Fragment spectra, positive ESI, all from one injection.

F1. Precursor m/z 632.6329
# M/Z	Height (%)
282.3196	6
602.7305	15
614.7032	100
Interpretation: Best ion formula, uncertain: C42H82NO2+. A better scan would help confirm this. Much of the strong signal is not assigned to this ion. tR 25.4 min.

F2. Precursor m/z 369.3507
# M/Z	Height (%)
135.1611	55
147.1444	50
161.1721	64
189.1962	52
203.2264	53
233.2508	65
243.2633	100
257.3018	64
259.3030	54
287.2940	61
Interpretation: Composition C27H45+; not identified further. A better scan would help confirm this. Much of the strong signal is not assigned to this ion. tR 25.4 min.

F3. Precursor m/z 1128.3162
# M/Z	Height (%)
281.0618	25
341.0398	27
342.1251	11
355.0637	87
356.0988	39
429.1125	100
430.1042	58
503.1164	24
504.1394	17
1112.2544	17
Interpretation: Likely siloxane background ion. A better scan would help confirm this. tR 25.5 min.

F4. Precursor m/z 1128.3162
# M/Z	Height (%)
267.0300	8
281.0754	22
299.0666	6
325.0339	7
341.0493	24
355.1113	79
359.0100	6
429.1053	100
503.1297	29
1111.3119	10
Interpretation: Likely siloxane background ion. A better scan would help confirm this. tR 25.5 min.

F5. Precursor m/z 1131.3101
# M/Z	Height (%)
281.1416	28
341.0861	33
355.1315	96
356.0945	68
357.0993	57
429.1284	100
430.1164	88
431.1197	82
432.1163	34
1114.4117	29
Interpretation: Likely siloxane background ion. A better scan would help confirm this. tR 25.6 min.

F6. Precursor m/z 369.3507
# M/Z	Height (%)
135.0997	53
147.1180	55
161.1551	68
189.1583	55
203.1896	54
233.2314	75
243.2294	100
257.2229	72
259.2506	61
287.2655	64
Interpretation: Unassigned. tR 25.6 min.

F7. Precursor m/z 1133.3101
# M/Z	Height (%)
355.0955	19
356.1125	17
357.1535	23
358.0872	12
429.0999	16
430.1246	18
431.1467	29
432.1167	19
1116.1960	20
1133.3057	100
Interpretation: Likely siloxane background ion. A better scan would help confirm this. tR 25.6 min.

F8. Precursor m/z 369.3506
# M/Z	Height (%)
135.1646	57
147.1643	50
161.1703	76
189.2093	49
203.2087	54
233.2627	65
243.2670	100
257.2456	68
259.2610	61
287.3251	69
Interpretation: Best ion formula, uncertain: C27H45+. A better scan would help confirm this. Much of the strong signal is not assigned to this ion. tR 25.8 min.

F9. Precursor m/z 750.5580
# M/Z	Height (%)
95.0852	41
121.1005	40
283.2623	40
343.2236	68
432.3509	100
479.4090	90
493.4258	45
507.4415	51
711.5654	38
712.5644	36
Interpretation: By mass alone: 121.1005 C9H13+, 95.0852 C7H11+. tR 25.8 min.

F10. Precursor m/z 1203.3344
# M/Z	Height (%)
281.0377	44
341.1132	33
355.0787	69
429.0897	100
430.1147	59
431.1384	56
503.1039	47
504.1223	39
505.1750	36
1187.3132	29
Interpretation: Likely siloxane background ion. A better scan would help confirm this. tR 25.9 min.

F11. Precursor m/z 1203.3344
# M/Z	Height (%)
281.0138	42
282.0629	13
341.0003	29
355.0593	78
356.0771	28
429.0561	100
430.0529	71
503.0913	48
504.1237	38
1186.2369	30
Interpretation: Likely siloxane background ion. A better scan would help confirm this. tR 25.9 min.

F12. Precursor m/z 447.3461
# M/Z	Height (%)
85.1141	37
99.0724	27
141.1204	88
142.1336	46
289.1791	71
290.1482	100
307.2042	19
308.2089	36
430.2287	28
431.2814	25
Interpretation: Best ion formula, uncertain: C28H47O4+. Much of the strong signal is not assigned to this ion. tR 26.1 min.

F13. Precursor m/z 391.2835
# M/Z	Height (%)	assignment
95.0845	6	C7H11+
97.0643	8	C6H9O+
99.0438	9	C5H7O2+
113.0600	9	C6H9O2+
123.0800	8	C8H11O+
149.0231	100	C8H5O3+
150.0266	48
168.0378	8
279.0861	6
374.2397	10
Interpretation: Ion C24H39O4+, likely [M+H]+ of C24H38O4; structure open. Likely class: Benzene and substituted derivatives. tR 26.1 min.
Candidates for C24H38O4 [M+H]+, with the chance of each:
  Dioctyl Phthalate, CCCCCCCCOC(=O)c1ccccc1C(=O)OCCCCCCCC 5%
  Diisooctyl phthalate, CC(C)CCCCCOC(=O)c1ccccc1C(=O)OCCCCCC(C)C 5%
  something else 90%

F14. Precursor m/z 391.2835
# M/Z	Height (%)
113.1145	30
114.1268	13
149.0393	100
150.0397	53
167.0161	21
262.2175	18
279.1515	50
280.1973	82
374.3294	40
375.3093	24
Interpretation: Best ion formula, uncertain: C24H39O4+. A better scan would help confirm this. Much of the strong signal is not assigned to this ion. tR 26.1 min.

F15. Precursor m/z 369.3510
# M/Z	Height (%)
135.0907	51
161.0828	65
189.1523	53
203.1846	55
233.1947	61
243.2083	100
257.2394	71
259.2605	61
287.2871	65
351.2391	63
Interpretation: Composition C27H45+; not identified further. A better scan would help confirm this. Much of the strong signal is not assigned to this ion. tR 26.2 min.

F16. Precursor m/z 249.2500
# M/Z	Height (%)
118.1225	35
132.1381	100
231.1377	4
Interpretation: No confident match or formula. tR 26.2 min.

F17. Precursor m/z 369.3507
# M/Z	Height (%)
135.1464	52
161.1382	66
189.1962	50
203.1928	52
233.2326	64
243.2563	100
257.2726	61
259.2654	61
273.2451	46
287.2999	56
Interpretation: Composition C27H45+; not identified further. A better scan would help confirm this. Much of the strong signal is not assigned to this ion. tR 26.3 min.

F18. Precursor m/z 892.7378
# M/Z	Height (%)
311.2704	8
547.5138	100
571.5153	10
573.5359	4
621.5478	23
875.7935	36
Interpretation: Best ion formula, uncertain: C57H98NO6+. A better scan would help confirm this. tR 26.4 min.

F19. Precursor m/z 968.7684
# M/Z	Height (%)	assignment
337.3126	20
621.6353	7	C45H81+
623.5576	100	C39H75O5+
625.5762	6	C39H77O5+
647.5809	100	C41H77NO4+•
649.5540	8	C44H73O3+
671.5692	12
933.8497	4
951.8646	55
Interpretation: Best ion formula, uncertain: C63H102NO6+. Likely class: Glycerolipids. tR 26.4 min.

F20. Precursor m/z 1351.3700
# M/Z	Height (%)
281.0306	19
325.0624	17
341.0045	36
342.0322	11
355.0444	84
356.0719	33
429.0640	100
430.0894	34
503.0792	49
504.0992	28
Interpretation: Likely siloxane background ion. A better scan would help confirm this. tR 26.5 min.

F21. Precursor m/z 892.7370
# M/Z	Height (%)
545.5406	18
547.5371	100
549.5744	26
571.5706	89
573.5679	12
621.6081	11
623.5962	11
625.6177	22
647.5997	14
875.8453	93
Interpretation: Best ion formula, uncertain: C57H98NO6+. tR 26.6 min.

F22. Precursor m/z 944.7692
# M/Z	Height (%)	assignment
337.3360	11
599.5978	25	C38H79O4+
623.5825	100
625.6034	7
647.5957	11	C42H79O4+
909.8509	5
927.8685	53
Interpretation: Best ion formula, uncertain: C61H102NO6+. tR 26.6 min.

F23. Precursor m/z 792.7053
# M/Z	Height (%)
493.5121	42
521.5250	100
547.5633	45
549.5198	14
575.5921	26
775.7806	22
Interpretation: Composition C49H94NO6+; not identified further. A better scan would help confirm this. tR 26.7 min.

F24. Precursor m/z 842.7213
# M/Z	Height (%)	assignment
495.4783	27	C32H63O3+
521.5068	68	C38H65+
523.4616	63
569.4788	25	C34H65O6+
575.5384	80	C38H71O3+
577.5301	21
597.5074	15	C36H69O6+
599.5417	15	C40H71O3+
807.7292	10
825.7745	100
Interpretation: Best ion formula, uncertain: C53H96NO6+. Likely class: Glycerolipids. tR 26.7 min.

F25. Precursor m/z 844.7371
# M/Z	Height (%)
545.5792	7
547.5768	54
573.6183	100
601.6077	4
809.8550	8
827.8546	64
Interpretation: Best ion formula, uncertain: C53H98NO6+. tR 26.8 min.

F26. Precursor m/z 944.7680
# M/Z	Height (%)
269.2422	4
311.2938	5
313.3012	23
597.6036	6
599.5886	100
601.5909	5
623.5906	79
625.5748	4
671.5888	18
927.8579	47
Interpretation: Best ion formula, uncertain: C61H102NO6+. tR 26.8 min.

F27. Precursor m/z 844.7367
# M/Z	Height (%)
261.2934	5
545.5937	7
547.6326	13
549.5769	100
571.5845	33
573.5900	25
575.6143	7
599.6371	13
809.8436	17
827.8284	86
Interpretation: Best ion formula, uncertain: C53H98NO6+. tR 26.9 min.

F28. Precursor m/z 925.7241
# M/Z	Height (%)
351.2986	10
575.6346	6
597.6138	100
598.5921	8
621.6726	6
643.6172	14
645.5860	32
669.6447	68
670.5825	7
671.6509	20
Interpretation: Composition C59H98NaO6+; not identified further. A better scan would help confirm this. tR 27.0 min.

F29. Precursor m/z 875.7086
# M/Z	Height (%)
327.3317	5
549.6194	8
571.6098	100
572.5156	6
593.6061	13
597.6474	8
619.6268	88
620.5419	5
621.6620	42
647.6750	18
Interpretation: Composition C55H96NaO6+; not identified further. A better scan would help confirm this. tR 27.1 min.

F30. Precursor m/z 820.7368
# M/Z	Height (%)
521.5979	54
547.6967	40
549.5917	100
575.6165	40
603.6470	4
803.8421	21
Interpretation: Best ion formula, uncertain: C51H98NO6+. A better scan would help confirm this. tR 27.2 min.

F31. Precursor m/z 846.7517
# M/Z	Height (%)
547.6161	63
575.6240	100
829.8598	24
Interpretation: Composition C53H100NO6+; not identified further. A better scan would help confirm this. tR 27.2 min.

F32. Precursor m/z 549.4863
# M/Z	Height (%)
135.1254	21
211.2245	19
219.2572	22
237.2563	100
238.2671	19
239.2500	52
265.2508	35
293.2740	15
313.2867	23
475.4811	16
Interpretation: Best ion formula, uncertain: C35H65O4+. tR 27.2 min.

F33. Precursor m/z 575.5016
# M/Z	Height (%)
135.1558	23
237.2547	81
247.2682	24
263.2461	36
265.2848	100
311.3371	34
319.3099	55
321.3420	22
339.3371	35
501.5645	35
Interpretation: Composition C37H67O4+; not identified further. A better scan would help confirm this. tR 27.2 min.

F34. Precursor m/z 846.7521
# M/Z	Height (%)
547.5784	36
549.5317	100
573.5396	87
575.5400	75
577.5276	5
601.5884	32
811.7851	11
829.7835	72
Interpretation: Composition C53H100NO6+; not identified further. A better scan would help confirm this. tR 27.3 min.

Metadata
Species: Homo sapiens
Acquired on: LTQ Velos ETD
This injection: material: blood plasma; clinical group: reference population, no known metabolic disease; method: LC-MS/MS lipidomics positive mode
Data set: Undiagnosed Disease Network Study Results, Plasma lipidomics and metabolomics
